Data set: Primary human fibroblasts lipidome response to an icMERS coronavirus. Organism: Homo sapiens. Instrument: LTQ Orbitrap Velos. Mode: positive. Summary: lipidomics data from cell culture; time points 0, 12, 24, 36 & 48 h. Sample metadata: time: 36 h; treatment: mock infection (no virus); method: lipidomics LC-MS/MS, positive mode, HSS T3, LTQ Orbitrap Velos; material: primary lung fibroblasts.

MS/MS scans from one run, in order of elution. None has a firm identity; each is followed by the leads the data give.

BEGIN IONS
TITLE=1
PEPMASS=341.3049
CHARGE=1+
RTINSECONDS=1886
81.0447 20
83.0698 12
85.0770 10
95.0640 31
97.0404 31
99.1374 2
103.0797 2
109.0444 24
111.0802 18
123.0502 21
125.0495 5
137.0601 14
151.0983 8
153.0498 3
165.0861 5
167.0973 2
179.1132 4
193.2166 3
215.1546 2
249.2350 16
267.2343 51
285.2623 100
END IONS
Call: Ion formula probably C21H41O3+. This scan alone may not settle the call. Some main peaks are unassigned, so the spectrum may be mixed.

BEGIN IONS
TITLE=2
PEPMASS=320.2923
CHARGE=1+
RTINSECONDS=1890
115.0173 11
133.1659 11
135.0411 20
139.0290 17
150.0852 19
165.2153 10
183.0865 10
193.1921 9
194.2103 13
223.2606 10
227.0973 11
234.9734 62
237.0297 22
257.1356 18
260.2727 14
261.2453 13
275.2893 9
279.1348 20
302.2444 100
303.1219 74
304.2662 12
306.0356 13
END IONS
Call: Ion formula probably C19H39NNaO+. This ion alone may not settle the call.

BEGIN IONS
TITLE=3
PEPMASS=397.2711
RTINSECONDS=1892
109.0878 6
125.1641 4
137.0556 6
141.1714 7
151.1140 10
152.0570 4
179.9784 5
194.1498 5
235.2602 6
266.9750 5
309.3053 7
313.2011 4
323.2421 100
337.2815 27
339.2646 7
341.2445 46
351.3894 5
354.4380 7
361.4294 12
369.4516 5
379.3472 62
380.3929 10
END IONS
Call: Ion formula probably C19H42O6P+.

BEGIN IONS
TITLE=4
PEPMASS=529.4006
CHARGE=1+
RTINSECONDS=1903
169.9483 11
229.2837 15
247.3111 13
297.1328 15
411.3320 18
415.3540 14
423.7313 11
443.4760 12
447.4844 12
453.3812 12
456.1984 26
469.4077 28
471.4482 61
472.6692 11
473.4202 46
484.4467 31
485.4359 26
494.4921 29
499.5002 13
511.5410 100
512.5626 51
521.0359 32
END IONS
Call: Ion formula probably C32H53N2O4+. This scan alone may not settle the call. Some main peaks are unassigned, so the spectrum may be mixed.

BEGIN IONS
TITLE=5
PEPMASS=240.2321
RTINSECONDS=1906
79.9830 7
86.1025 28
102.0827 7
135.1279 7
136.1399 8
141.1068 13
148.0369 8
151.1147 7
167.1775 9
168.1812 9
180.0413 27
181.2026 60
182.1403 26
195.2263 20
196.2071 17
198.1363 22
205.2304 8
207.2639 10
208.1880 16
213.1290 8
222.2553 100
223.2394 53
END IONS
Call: Ion formula probably C15H30NO+. Some main peaks are unassigned, so the spectrum may be mixed.

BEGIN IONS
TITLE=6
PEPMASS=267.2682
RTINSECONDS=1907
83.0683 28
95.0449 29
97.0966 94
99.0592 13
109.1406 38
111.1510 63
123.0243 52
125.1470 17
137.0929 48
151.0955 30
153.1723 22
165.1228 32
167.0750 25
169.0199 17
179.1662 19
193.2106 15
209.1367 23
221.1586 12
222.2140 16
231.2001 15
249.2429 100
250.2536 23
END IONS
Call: Ion formula probably C18H35O+. Some main peaks are unassigned, so the spectrum may be mixed.

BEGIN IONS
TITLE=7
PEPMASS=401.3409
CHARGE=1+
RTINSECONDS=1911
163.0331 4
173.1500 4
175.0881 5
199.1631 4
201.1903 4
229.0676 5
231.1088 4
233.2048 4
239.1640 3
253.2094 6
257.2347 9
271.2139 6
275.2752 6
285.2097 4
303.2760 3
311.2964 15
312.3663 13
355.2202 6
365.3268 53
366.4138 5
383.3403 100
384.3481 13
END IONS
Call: Ion formula probably C27H45O2+. This scan alone may not settle the call. Some main peaks are unassigned, so the spectrum may be mixed.

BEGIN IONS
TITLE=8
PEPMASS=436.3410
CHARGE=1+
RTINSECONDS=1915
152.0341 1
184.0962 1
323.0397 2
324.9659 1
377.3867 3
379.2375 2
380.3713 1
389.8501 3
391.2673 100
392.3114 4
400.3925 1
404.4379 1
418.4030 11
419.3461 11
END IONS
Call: Ion formula probably C26H46NO4+. This scan alone may not settle the call. Some main peaks are unassigned, so the spectrum may be mixed.

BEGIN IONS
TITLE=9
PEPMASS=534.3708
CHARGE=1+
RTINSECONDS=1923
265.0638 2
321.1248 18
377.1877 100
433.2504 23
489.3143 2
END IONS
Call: Formula candidates: C31H53NO4P+, score 0.80. If right, neutral C31H52NO4P, [M+H]+. Under C31H53NO4P+: fragment formulas: 433.2504 C25H38O4P+, 377.1877 C21H30O4P+, 321.1248 C17H22O4P+.

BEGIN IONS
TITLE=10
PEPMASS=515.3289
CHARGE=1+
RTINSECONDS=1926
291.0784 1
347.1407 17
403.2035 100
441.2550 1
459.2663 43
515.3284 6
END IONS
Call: C31H48O4P+; most likely C31H47O4P as [M+H]+. No structure assigned. Estimated probability 0.85.
Peak assignments: 347.1407 C19H24O4P+ (C12H24 lost) | 403.2035 C23H32O4P+ (C8H16 lost) | 459.2663 C27H40O4P+ (C4H8 lost) | 515.3284 precursor

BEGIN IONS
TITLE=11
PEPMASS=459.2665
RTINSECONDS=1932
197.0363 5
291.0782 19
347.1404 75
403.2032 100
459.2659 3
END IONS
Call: Ion formula probably C27H40O4P+. Estimated probability 0.54.
Peak assignments: 197.0363 C9H10O3P+ | 291.0782 C15H16O4P+ (C12H24 lost) | 347.1404 C19H24O4P+ (C8H16 lost) | 403.2032 C23H32O4P+ (C4H8 lost) | 459.2659 precursor

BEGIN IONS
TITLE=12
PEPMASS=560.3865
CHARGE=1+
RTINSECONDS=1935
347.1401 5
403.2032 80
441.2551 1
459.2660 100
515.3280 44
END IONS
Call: Neutral losses: C2H7N to 515.3280. Formula candidates: C33H55NO4P+, score 0.57. If right, neutral C33H54NO4P, [M+H]+. Under C33H55NO4P+: fragments: 515.3280 C31H48O4P+, 459.2660 C27H40O4P+, 403.2032 C23H32O4P+, 347.1401 C19H24O4P+.

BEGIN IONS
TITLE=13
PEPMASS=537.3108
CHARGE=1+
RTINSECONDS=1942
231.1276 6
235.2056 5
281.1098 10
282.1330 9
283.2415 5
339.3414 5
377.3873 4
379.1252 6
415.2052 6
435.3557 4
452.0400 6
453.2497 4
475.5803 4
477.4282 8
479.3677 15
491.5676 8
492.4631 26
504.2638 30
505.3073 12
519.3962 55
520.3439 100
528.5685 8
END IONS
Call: Ion formula probably C31H47NaO4P+. This ion alone may not settle the call.

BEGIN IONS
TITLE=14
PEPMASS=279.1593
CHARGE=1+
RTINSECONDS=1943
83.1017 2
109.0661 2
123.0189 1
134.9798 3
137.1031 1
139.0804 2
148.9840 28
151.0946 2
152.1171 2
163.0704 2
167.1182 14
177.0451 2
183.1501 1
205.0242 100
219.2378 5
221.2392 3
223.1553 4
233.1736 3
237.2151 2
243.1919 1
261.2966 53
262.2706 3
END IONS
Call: The ion is C16H23O4+. This scan alone may not settle the call. Some main peaks are unassigned, so the spectrum may be mixed.

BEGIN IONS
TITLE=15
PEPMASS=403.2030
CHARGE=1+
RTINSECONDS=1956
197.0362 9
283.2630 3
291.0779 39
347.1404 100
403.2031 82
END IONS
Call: Ion formula probably C23H32O4P+. Estimated probability 0.60.
Peak assignments: 197.0362 C9H10O3P+ | 291.0779 C15H16O4P+ (C8H16 lost) | 347.1404 C19H24O4P+ (C4H8 lost) | 403.2031 precursor
Candidates for C23H31O4P [M+H]+, with the chance of each: Cc1cc2c(c(C(C)(C)C)c1)OP(=O)(O)Oc1c(cc(C)cc1C(C)(C)C)C2 (16%) | not listed (84%)

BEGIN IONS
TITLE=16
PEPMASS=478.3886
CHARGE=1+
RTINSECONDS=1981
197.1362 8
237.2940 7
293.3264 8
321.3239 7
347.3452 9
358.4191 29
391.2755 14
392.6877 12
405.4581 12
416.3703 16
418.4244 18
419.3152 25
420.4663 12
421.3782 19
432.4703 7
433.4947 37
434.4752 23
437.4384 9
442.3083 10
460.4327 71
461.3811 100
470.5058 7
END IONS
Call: Ion formula probably C29H52NO4+. Some main peaks are unassigned, so the spectrum may be mixed.

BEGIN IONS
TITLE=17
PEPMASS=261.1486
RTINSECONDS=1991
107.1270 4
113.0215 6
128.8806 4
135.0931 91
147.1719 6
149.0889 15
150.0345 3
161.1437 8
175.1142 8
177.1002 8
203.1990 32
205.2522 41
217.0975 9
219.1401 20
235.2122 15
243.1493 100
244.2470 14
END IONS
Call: Ion formula probably C16H21O3+. This scan alone may not settle the call. Some main peaks are unassigned, so the spectrum may be mixed.

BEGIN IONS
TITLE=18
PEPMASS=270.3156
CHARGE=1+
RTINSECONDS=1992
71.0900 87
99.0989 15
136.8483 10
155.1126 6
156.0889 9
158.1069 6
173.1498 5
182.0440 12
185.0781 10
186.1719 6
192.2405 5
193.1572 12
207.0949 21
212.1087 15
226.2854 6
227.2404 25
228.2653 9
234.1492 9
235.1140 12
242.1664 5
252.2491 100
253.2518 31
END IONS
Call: Ion formula probably C18H40N+. Some main peaks are unassigned, so the spectrum may be mixed.

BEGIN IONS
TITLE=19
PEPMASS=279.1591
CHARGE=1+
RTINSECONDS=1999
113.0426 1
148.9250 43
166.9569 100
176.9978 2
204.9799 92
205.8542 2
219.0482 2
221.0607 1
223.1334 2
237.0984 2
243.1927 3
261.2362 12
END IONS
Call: The ion is C16H23O4+. This scan alone may not settle the call. Some main peaks are unassigned, so the spectrum may be mixed.

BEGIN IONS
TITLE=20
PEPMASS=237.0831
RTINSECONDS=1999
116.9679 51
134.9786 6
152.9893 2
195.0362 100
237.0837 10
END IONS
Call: Likely calcium adduct ion: CaC8H21O3S+. Estimated probability 0.93.

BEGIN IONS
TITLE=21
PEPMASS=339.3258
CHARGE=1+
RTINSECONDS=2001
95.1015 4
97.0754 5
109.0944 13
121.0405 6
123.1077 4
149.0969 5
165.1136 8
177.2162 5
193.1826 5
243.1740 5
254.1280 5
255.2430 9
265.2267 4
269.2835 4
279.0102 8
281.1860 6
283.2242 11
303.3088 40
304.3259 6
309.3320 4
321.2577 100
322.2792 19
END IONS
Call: The ion is C22H43O2+. This scan alone may not settle the call. Some main peaks are unassigned, so the spectrum may be mixed.

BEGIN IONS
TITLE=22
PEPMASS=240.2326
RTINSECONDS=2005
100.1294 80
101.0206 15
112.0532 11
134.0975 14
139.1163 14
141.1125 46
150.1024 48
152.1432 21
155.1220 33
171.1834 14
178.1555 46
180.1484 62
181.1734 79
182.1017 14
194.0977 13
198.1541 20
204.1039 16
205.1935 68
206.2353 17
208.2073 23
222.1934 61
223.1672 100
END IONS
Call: Neutral losses: CH4O to 208.2073. By mass alone: 152.1432 C10H18N+.
